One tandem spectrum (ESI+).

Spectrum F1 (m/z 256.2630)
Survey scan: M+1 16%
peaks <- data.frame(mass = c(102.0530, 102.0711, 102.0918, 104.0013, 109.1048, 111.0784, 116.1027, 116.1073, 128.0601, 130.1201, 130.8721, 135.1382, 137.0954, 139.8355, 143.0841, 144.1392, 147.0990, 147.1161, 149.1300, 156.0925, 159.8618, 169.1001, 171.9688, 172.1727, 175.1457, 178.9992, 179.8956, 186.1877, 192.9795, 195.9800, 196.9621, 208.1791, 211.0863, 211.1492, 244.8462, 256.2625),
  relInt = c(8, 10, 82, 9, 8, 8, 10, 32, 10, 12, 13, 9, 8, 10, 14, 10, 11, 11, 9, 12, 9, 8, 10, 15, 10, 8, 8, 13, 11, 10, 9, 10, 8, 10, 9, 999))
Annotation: Best ion formula, uncertain: C16H34NO+. Elutes at 825 s. CE 15.

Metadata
Mass spectrometer: Waters SYNAPT G2-S
